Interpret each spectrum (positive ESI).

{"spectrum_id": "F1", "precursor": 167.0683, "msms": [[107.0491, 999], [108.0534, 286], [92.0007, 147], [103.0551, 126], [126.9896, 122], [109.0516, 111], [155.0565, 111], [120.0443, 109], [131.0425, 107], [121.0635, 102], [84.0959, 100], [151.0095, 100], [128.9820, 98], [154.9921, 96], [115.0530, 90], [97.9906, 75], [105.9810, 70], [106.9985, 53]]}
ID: Likely formula C9H10O3 ([M+H]+, ion C9H11O3+). Observed at 3.1 min.

{"spectrum_id": "F2", "precursor": 229.0952, "msms": [[183.0900, 999, "C12H11N2+ (loss of CH2O2)"], [115.0551, 285], [142.0629, 139], [184.0934, 123], [182.0817, 113], [168.0661, 80], [140.0503, 62], [130.0612, 49], [169.0733, 49], [166.0605, 44], [165.0522, 42], [46.0440, 39], [129.0690, 37], [156.0854, 37], [118.0617, 36], [146.0568, 36], [149.0704, 36], [141.0481, 35], [116.9455, 35], [177.0173, 35], [223.0153, 33], [132.9979, 33], [170.0881, 33], [116.0670, 31], [116.9627, 31], [185.0950, 30], [139.0531, 29], [203.0043, 29]]}
ID: [M+H]+ of C13H12N2O2; best candidate, uncertain: CC1=NC(C(=O)O)Cc2c1[nH]c1ccccc21. A better scan would help confirm this. Observed at 3.1 min.
Structure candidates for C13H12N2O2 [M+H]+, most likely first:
- 0.56 CC1=NC(C(=O)O)Cc2c1[nH]c1ccccc21
- 0.44 not listed

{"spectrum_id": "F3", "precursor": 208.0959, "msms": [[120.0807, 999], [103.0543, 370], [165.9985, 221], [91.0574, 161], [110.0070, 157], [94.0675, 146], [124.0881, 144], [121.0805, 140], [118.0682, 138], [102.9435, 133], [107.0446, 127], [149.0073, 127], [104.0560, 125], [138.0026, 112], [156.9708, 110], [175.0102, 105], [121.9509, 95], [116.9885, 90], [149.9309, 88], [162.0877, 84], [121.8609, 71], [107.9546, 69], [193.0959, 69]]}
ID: Likely formula C11H13NO3 ([M+H]+, ion C11H14NO3+). Some main peaks are unassigned, so the spectrum may be mixed. Observed at 3.5 min.

{"spectrum_id": "F4", "precursor": 846.4407, "msms": [[437.1905, 999, "C33H25O+"], [415.2123, 998], [119.0855, 892, "C9H11+"], [416.2167, 268], [281.1373, 252, "C15H21O5+"], [135.0770, 204], [120.0820, 163], [184.0704, 133], [282.1373, 131, "C22H18+•"], [129.0493, 92], [327.1861, 92], [418.2259, 92, "C16H36NO11+"], [91.0575, 91], [119.0381, 91], [186.0810, 91], [161.0910, 88], [279.1158, 82, "C22H15+"], [662.8400, 82], [136.0829, 81], [524.8212, 81], [549.5574, 81], [126.0528, 79], [277.1001, 78, "C22H13+"], [703.6892, 76], [282.0461, 75, "C8H12NO10+"], [607.1043, 75], [661.6225, 75], [117.0704, 73, "C9H9+"]]}
ID: Ion formula probably C48H64NO12+. This ion alone may not settle the call. Observed at 6.1 min.

{"spectrum_id": "F5", "precursor": 651.2199, "msms": [[337.1032, 999, "C18H18NaO5+"], [338.1115, 158], [336.2157, 135], [339.1050, 72], [411.9362, 72], [335.2104, 65], [387.1946, 60, "C26H27O3+"], [437.1857, 60], [265.1403, 57, "C13H22NaO4+"], [319.1526, 56], [326.2878, 55], [337.1873, 55], [115.0488, 55], [278.1369, 55], [152.0514, 54], [402.8161, 54], [514.0743, 54], [508.0433, 52], [281.1422, 51], [316.3142, 50], [359.2068, 50], [525.9012, 50], [379.1938, 49], [340.7546, 49], [524.2659, 49], [150.0504, 48], [247.0697, 48], [422.2075, 48]]}
ID: Ion formula probably C36H36NaO10+. This ion alone may not settle the call. Observed at 6.3 min.

{"spectrum_id": "F6", "precursor": 817.6783, "msms": [[184.0716, 999], [185.0709, 123], [248.2397, 101], [552.8759, 101], [331.1752, 97], [602.8161, 83], [310.2761, 77], [168.0618, 76], [437.1810, 76], [568.3139, 76], [678.5835, 76], [342.1982, 73], [401.0822, 73], [692.1458, 73], [633.5874, 72, "C40H77N2O3+ (loss of C6H17O4P)"], [136.0690, 70], [173.1327, 70, "C13H17+"], [181.0526, 70], [246.0894, 70], [322.3604, 70], [636.9745, 69], [422.8366, 66], [589.0293, 63], [610.3463, 63], [454.1781, 62], [748.0686, 61], [667.8600, 59], [670.1173, 59]]}
ID: Tentatively the lipid PC O-38:2 (C46H90NO7P, [M+NH4]+). A better scan would help confirm this. Observed at 5.4 min.

{"spectrum_id": "F7", "precursor": 304.2826, "msms": [[256.2613, 999, "C16H34NO+ (loss of CH4O2)"], [118.0845, 336], [257.2616, 195], [122.0799, 192, "C4H12NO3+ (loss of C13H26)"], [116.0694, 139, "C5H10NO2+ (loss of C12H28O)"], [102.0553, 114, "C4H8NO2+"], [286.2701, 100], [173.0202, 87], [287.2740, 85], [258.2775, 68, "C16H36NO+ (loss of CH2O2)"], [197.0807, 64], [136.9307, 63], [225.1196, 63], [116.0896, 62], [163.0258, 61], [168.1778, 60], [104.0678, 59], [224.2303, 58], [117.0704, 56], [263.1411, 56], [142.0180, 55], [165.0295, 52], [216.2048, 52], [287.2010, 52], [145.9898, 50], [242.2408, 49], [120.0901, 46], [219.1171, 46]]}
ID: Likely formula C17H37NO3 ([M+H]+, ion C17H38NO3+). Observed at 5.9 min.

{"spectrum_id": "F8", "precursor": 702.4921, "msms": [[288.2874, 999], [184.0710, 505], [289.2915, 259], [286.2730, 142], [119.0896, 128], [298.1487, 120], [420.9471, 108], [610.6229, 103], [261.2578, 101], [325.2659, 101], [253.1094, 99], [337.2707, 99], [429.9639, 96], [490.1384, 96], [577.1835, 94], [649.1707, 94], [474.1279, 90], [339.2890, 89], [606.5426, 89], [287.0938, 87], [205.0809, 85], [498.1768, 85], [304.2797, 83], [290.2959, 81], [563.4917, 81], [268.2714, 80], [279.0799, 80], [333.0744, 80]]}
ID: Candidate ion formulas, none certain: C41H68NO8+ 0.29; C38H72NO8S+ 0.16. Observed at 6.0 min.

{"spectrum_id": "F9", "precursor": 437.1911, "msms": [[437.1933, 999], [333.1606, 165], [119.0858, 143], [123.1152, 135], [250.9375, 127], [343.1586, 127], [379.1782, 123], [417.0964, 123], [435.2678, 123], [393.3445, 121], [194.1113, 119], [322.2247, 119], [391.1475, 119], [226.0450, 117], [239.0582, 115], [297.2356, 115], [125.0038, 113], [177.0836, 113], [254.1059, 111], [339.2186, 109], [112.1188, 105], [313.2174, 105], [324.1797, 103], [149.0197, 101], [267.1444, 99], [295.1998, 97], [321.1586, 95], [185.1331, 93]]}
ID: Ion formula probably C24H30NaO6+. This ion alone may not settle the call. Observed at 5.9 min.

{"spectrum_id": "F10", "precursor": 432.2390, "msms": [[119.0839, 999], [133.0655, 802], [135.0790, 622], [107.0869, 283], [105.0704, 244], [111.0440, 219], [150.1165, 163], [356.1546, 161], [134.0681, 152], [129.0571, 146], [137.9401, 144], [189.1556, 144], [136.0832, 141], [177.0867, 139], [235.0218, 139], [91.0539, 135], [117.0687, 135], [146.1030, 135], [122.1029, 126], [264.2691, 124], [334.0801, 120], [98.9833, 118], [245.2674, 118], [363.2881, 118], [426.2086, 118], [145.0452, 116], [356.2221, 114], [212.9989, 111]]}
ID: Composition C24H34NO6+; not identified further. A better scan would help confirm this. Some main peaks are unassigned, so the spectrum may be mixed. Observed at 6.0 min.

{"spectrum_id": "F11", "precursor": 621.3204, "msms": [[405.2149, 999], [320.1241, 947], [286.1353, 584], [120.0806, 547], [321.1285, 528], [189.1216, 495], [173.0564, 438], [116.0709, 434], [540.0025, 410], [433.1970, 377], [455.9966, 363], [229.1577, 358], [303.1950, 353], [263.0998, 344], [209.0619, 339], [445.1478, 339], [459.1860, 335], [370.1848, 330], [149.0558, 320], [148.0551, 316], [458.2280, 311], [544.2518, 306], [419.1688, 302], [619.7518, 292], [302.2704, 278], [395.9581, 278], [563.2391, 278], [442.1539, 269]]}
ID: Low-mass fragments fit 120.0806 C8H10N+, 116.0709 C5H10NO2+. Possible markers: 120.0806 (phenylalanine immonium). Observed at 4.2 min.

{"spectrum_id": "F12", "precursor": 831.6876, "msms": [[184.0721, 999], [204.0902, 143], [117.0618, 139], [583.2106, 137], [372.1733, 123], [647.5948, 119], [185.0705, 117, "C11H9N2O+"], [249.1457, 111], [366.1346, 111], [396.2121, 111, "C17H35NO7P+"], [144.0674, 108, "C9H8N2+•"], [452.1891, 106], [464.7971, 102], [175.0631, 98], [207.1066, 98], [438.2175, 98], [502.0254, 98], [517.1392, 96], [520.0139, 96], [409.2010, 92], [613.3360, 92], [717.9568, 92], [264.2637, 90], [493.8676, 90], [503.1574, 90], [711.4042, 90], [439.1877, 88], [475.1835, 88]]}
ID: Tentatively the lipid SM 42:0;O4 (C47H97N2O8P, [M+H-H2O]+). A better scan would help confirm this. Observed at 5.4 min.

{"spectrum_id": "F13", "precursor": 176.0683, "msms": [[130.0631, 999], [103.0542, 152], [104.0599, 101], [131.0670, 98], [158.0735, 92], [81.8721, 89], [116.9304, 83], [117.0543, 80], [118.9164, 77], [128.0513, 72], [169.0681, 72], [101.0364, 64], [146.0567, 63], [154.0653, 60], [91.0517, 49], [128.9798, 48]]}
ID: Composition C10H10NO2+; not identified further. A better scan would help confirm this. Observed at 4.1 min.

{"spectrum_id": "F14", "precursor": 371.3239, "msms": [[268.2609, 999, "C17H34NO+ (loss of C4H9NO2)"], [269.2634, 373], [211.2090, 202], [324.3226, 116], [270.1614, 100], [123.1142, 98], [294.1826, 98], [121.0679, 97], [243.0611, 95], [163.0205, 91], [267.0565, 87], [95.0855, 84, "C7H11+"], [188.9227, 84], [248.1017, 84], [280.0629, 84], [311.1431, 84], [141.9870, 82], [161.1325, 82, "C12H17+"], [176.0744, 82], [292.9428, 82], [212.1056, 81], [284.1832, 80], [295.1245, 80], [270.1004, 77], [99.0898, 75], [284.2603, 75], [196.1076, 74], [239.1164, 72]]}
ID: Ion formula probably C21H43N2O3+. Observed at 6.1 min.

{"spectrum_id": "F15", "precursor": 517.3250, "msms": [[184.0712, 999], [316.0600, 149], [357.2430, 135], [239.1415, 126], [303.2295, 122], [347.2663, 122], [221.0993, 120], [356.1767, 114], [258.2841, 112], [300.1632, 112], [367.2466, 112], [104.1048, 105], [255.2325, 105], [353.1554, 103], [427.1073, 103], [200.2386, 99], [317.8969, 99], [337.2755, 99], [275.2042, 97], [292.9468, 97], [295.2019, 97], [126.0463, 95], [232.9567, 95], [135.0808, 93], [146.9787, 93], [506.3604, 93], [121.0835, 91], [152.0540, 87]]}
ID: Low-mass fragments fit 135.0808 C9H11O+. Observed at 6.0 min.

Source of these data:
Species: Homo sapiens
MS platform: maXis
Clinical group: cystic fibrosis
Dose: pH 7.5
Material: cystic fibrosis sputum
Treatment: culture in medium at set pH
Study: WinCF pH Experiment Dec 2015
Repository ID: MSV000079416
